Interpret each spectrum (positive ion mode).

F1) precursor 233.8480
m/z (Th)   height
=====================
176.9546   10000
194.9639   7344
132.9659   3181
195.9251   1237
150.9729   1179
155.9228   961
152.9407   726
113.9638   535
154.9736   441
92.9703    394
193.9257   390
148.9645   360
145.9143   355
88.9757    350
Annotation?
Tentative composition C4BrCl2NNa+. A better scan would help confirm this. Much of the strong signal is not assigned to this ion. Observed at 8.6 min.

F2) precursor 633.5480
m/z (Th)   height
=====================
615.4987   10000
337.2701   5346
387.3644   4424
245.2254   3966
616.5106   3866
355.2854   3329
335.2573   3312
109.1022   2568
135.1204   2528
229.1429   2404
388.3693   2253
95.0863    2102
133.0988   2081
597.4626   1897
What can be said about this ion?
Tentative composition C40H73O5+. Observed at 8.6 min.

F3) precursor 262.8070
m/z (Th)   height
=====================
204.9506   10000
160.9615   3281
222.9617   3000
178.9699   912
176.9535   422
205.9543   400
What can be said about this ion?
Reads as inorganic or metal-containing ion. Confidence 0.80. Observed at 8.6 min.

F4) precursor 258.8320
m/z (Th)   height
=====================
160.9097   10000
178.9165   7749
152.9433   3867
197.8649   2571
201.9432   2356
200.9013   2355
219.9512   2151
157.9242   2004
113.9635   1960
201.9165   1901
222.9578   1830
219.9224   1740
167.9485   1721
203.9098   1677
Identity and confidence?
Reads as inorganic or metal-containing ion. Confidence 0.65. Observed at 8.7 min.

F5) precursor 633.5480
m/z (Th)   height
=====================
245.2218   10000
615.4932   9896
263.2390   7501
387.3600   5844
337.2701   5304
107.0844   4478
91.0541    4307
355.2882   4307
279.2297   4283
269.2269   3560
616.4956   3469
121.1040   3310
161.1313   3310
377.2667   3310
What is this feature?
Tentative composition C40H73O5+. Observed at 8.6 min.

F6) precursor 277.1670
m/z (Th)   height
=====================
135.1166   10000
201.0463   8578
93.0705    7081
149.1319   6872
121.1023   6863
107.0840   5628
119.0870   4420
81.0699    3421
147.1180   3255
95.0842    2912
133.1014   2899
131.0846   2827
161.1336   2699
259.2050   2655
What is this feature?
By mass alone: 135.1166 C10H15+, 133.1014 C10H13+, 93.0705 C7H9+, 81.0699 C6H9+. Formula: undetermined. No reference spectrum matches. Observed at 8.6 min.

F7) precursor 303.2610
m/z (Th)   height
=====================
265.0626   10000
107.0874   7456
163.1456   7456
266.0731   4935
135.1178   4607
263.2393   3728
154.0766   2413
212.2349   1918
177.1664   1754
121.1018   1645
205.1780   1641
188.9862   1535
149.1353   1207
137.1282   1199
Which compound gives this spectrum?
Formula: undetermined. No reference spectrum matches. Observed at 8.6 min.

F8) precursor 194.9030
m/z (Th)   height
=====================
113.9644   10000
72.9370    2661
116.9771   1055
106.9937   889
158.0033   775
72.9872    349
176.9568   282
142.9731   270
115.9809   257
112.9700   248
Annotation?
Reads as inorganic or metal-containing ion. Confidence 0.80. Observed at 8.8 min.

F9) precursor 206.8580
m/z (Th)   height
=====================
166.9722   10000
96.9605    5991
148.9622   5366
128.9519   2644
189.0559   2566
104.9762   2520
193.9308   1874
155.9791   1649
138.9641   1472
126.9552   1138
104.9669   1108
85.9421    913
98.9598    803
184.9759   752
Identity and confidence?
Reads as inorganic or metal-containing ion. Confidence 0.65. Observed at 8.7 min.

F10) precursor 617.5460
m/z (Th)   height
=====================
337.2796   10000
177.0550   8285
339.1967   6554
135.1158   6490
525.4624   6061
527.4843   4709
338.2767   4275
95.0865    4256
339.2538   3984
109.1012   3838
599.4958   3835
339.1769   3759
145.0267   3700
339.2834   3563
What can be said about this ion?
By mass alone: 109.1012 C8H13+. Formula: undetermined. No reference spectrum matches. Observed at 8.6 min.

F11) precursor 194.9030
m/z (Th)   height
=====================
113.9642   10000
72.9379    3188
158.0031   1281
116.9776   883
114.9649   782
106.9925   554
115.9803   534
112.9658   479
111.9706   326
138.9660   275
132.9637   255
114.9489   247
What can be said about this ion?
Reads as inorganic or metal-containing ion. Confidence 0.80. Observed at 8.7 min.

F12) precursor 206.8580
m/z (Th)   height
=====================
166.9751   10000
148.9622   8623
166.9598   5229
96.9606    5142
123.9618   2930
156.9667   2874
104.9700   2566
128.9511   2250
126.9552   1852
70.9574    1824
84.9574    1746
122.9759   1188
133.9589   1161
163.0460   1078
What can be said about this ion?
Reads as inorganic or metal-containing ion. Confidence 0.65. Observed at 8.7 min.

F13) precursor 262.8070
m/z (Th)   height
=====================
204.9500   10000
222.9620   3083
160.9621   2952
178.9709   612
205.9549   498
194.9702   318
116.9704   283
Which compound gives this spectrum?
Reads as inorganic or metal-containing ion. Confidence 0.80. Observed at 8.7 min.

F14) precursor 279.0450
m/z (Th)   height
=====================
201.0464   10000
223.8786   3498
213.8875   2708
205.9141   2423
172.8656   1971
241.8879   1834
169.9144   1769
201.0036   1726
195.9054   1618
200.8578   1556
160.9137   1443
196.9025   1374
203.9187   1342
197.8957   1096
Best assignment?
Reads as inorganic or metal-containing ion. Confidence 0.65. Observed at 8.7 min.

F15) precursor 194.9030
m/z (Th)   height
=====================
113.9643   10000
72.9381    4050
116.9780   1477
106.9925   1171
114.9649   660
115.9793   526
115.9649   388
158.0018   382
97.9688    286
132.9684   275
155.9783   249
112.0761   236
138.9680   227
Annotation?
Reads as inorganic or metal-containing ion. Confidence 0.80. Observed at 8.7 min.

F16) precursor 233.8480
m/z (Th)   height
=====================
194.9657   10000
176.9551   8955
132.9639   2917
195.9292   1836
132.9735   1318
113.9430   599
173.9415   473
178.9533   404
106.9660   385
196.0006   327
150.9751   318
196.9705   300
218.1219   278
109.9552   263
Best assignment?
Reads as inorganic or metal-containing ion. Confidence 0.80. Observed at 8.7 min.

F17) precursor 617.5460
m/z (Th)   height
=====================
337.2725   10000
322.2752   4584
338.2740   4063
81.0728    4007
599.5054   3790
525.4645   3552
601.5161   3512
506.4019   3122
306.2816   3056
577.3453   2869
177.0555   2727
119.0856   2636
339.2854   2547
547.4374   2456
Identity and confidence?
By mass alone: 119.0856 C9H11+. Formula: undetermined. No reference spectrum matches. Observed at 8.6 min.

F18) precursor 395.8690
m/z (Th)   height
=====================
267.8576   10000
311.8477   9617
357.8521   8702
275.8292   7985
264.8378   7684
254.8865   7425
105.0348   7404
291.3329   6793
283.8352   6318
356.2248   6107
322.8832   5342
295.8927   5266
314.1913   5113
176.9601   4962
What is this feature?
Reads as inorganic or metal-containing ion. Confidence 0.65. Observed at 8.7 min.

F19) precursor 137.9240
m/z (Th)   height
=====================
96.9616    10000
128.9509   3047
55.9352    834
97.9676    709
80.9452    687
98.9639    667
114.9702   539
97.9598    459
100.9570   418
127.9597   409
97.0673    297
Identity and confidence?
Reads as inorganic or metal-containing ion. Confidence 0.80. Observed at 8.7 min.

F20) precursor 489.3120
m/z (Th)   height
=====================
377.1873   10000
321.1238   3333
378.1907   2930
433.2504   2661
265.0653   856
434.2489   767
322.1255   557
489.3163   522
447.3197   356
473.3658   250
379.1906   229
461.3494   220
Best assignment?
Mass differences fit C4H8 to 433.2504. Formula candidates: C31H41N2O3+, score 0.37. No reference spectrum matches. Observed at 8.6 min.

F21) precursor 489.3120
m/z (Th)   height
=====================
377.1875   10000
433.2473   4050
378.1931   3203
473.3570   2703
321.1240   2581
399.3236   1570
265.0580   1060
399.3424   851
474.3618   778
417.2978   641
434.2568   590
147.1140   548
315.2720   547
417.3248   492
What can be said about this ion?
Tentative composition C29H46O4P+. A better scan would help confirm this. Observed at 8.6 min.

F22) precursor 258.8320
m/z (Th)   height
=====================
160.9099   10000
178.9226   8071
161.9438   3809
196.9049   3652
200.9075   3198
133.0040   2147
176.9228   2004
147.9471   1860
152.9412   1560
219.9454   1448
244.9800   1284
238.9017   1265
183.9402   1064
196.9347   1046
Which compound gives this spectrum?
Reads as inorganic or metal-containing ion. Confidence 0.65. Observed at 8.7 min.

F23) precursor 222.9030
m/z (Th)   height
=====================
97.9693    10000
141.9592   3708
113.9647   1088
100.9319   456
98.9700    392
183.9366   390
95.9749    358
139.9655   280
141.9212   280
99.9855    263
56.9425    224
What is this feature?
Reads as inorganic or metal-containing ion. Confidence 0.80. Observed at 8.7 min.

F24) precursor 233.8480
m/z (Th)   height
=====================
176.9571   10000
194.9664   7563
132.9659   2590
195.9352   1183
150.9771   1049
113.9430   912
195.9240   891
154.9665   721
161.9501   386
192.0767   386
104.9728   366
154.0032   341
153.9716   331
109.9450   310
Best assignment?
Tentative composition C4BrCl2NNa+. A better scan would help confirm this. Much of the strong signal is not assigned to this ion. Observed at 8.7 min.

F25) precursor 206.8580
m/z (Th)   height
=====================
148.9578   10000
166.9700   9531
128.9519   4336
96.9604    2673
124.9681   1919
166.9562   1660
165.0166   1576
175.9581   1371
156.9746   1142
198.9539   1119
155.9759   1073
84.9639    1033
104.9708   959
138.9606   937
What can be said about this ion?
Reads as inorganic or metal-containing ion. Confidence 0.65. Observed at 8.6 min.

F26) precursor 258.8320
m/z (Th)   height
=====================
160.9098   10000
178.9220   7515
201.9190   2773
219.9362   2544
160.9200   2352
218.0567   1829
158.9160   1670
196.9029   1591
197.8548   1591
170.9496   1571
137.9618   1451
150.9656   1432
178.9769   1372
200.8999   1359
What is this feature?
Reads as inorganic or metal-containing ion. Confidence 0.65. Observed at 8.7 min.

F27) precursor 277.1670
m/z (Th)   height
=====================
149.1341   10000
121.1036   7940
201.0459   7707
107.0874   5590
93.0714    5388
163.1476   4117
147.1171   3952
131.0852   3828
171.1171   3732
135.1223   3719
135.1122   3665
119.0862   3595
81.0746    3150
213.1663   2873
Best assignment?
By mass alone: 171.1171 C13H15+, 147.1171 C11H15+, 131.0852 C10H11+, 119.0862 C9H11+. Formula: undetermined. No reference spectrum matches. Observed at 8.6 min.

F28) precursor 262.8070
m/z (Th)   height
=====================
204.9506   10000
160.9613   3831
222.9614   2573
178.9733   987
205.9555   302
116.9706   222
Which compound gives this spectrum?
Reads as inorganic or metal-containing ion. Confidence 0.80. Observed at 8.7 min.

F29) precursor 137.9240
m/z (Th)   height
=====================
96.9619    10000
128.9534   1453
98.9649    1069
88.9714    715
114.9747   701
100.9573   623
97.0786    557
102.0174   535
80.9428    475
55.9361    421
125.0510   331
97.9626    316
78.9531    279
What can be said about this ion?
Reads as inorganic or metal-containing ion. Confidence 0.80. Observed at 8.8 min.

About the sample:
Sample origin: Lecanicillium psalliotae
Mass spectrometer: Xevo TQ MS
Study design: Pure cultures of the hyperparasitic fungus Lecanicillium psalliotae were grown on different solid substrates (oats, brown rice, white rice, coffee) to compare their metabolite profiles. Runs include blanks and a pooled QC.
Run details: medium: oats; strain: H35
Dataset: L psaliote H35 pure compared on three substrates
Keywords: Hyperparasite fungi
